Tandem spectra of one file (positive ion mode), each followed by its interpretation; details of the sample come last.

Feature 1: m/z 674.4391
86.0984[30] (C5H12N+)
125.0019[25]
184.0754[100]
185.0795[6]
Interpretation: Best ion formula, uncertain: C35H65NO9P+. Class: Glycerophospholipids. Observed at 222 s.

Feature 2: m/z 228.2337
81.0712[8] (C6H9+)
84.0812[24] (C5H10N+)
91.0567[9]
93.0714[15] (C7H9+)
95.0872[11] (C7H11+)
98.1032[11]
99.0769[6]
106.0453[9]
175.1523[8]
182.1840[11]
228.2352[100] (precursor)
Interpretation: Best ion formula, uncertain: C14H30NO+. This scan alone may not settle the call. Observed at 227 s.

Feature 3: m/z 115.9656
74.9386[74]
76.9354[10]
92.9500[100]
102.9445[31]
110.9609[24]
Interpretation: Likely inorganic or metal-containing ion. Observed at 224 s.

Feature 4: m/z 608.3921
81.0720[4]
86.0976[33] (C5H12N+)
98.9862[6] (H4O4P+)
125.0020[36]
184.0748[100] (C5H15NO4P+)
608.4003[5] (precursor)
Interpretation: A weak lead: PC 22:1;O, C30H58NO9P, [M+H]+. Observed at 215 s.

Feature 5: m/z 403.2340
81.0315[7]
82.0642[9]
85.0721[10]
98.9834[8]
105.0191[6] (C3H5O4+)
111.0094[23] (C5H3O3+)
111.0843[10]
112.0133[12]
113.0215[6]
119.0857[7] (C9H11+)
128.0583[7]
129.0198[100] (C5H5O4+)
139.0039[54]
154.0688[9]
157.0127[8] (C6H5O5+)
165.1293[10] (C11H17O+)
175.0764[9] (C11H11O2+)
181.0151[6] (C8H5O5+)
184.0741[25]
185.0845[23]
190.9644[7]
193.0830[9]
195.0344[6]
239.1657[8] (C14H23O3+)
267.1481[8]
333.0220[7]
361.2196[9]
367.2074[6]
Interpretation: Ion C20H35O8+, likely [M+H]+ of C20H34O8; structure open. Class: Carboxylic acids and derivatives. Observed at 221 s.
Candidates for C20H34O8 [M+H]+, with the chance of each: CCCCCCCCOC(=O)CC(O)(CC(=O)OC(C)=O)C(=O)OCCCC, p=15%; CCCCCCOC(=O)CC(O)(CC(=O)OC(C)=O)C(=O)OCCCCCC, p=3%; other, p=82%

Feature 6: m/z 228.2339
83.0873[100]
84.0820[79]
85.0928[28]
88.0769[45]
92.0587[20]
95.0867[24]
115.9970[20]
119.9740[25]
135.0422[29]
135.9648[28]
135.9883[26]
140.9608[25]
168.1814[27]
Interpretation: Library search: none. Candidate ion formulas, none certain: C14H30NO+, score 0.17. Small ions: 88.0769 C4H10NO+, 84.0820 C5H10N+, 83.0873 C6H11+. Observed at 231 s.

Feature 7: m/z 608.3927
86.0982[38] (C5H12N+)
125.0003[35]
184.0759[100]
185.0791[12]
608.3917[12] (precursor)
Interpretation: A weak lead: PC 22:1;O, C30H58NO9P, [M+H]+. Observed at 238 s.

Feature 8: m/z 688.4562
86.0978[35] (C5H12N+)
125.0014[32]
184.0747[100] (C5H15NO4P+)
Interpretation: Best ion formula, uncertain: C36H67NO9P+. Class: Glycerophospholipids. Observed at 223 s.

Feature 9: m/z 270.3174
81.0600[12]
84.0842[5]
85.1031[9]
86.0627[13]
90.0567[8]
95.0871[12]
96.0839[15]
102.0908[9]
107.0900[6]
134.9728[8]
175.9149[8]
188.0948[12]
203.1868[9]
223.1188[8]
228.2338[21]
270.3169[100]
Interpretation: Composition C18H40N+; not identified further. This scan alone may not settle the call. Observed at 238 s.

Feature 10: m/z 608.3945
86.0982[35] (C5H12N+)
98.9856[7] (H4O4P+)
104.1083[4] (C5H14NO+)
125.0012[31]
184.0750[100]
185.0820[5] (C9H13O4+)
Interpretation: A weak lead: PC 22:1;O, C30H58NO9P, [M+H]+. Observed at 224 s.

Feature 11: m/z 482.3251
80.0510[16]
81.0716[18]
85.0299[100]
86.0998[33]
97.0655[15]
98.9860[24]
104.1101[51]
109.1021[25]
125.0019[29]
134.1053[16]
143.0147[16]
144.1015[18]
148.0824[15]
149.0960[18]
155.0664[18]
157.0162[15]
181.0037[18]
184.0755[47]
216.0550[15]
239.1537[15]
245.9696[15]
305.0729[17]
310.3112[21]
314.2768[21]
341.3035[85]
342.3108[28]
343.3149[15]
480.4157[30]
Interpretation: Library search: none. Formula: undetermined. Small ions: 109.1021 C8H13+, 85.0299 C4H5O2+, 81.0716 C6H9+, 80.0510 C5H6N+. Observed at 228 s.

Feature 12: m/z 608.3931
81.0715[8] (C6H9+)
85.0291[9] (C4H5O2+)
86.0980[50] (C5H12N+)
98.9872[5]
104.1107[8]
125.0018[39]
184.0757[100]
185.0802[5]
Interpretation: A weak lead: PC 22:1;O, C30H58NO9P, [M+H]+. Observed at 240 s.

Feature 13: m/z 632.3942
79.0572[7]
81.0719[8]
83.0502[5] (C5H7O+)
85.0287[4] (C4H5O2+)
86.0984[42]
91.0565[4]
93.0718[6] (C7H9+)
95.0883[7]
98.9868[6]
105.0442[4]
105.0717[8] (C8H9+)
109.0661[23] (C7H9O+)
123.0810[4] (C8H11O+)
125.0011[27]
133.0690[4]
151.0769[10] (C9H11O2+)
184.0755[100]
185.0751[4]
225.1138[6] (C12H17O4+)
310.3131[5] (C20H40NO+)
491.3774[16] (C30H51O5+)
492.3778[7]
632.3975[4] (precursor)
Interpretation: Best ion formula, uncertain: C32H59NO9P+. Class: Glycerophospholipids. Observed at 215 s.

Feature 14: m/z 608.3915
81.0697[7] (C6H9+)
86.0984[33] (C5H12N+)
98.9856[5] (H4O4P+)
125.0012[32]
143.0120[4] (C2H8O5P+)
184.0752[100]
185.0782[7]
608.3951[12] (precursor)
Interpretation: A weak lead: PC 22:1;O, C30H58NO9P, [M+H]+. Observed at 233 s.

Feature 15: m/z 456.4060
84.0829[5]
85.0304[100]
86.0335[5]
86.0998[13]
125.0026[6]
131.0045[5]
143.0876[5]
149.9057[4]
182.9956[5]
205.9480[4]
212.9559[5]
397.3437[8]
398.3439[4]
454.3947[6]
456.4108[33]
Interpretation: Composition C27H54NO4+; not identified further. Much of the strong signal is not assigned to this ion. Observed at 222 s.

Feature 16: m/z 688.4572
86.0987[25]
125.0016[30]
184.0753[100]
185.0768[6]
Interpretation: Best ion formula, uncertain: C36H67NO9P+. Class: Glycerophospholipids. Observed at 222 s.

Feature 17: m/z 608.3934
86.0986[53]
95.0866[6] (C7H11+)
98.9851[5] (H4O4P+)
104.1112[4]
125.0015[39]
184.0760[100]
608.3958[4] (precursor)
Interpretation: A weak lead: PC 22:1;O, C30H58NO9P, [M+H]+. Observed at 241 s.

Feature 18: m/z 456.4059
84.0847[4]
85.0303[100] (C4H5O2+)
86.0335[5]
86.1000[11]
103.0609[4]
125.0003[9]
144.1005[7]
184.0775[10]
456.4072[29] (precursor)
Interpretation: Composition C27H54NO4+; not identified further. This scan alone may not settle the call. Observed at 223 s.

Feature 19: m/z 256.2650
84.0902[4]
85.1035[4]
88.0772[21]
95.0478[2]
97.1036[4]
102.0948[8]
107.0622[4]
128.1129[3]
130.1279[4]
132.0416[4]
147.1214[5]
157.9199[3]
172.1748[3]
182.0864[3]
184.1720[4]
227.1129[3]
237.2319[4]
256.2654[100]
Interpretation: Composition C16H34NO+; not identified further. This scan alone may not settle the call. Observed at 219 s.

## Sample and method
Sample origin: Mus musculus
Acquired on: maXis
Study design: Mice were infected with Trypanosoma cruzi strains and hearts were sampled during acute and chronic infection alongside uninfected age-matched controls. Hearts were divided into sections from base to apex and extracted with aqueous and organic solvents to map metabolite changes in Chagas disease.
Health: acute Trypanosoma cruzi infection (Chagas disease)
Material: heart tissue
Title: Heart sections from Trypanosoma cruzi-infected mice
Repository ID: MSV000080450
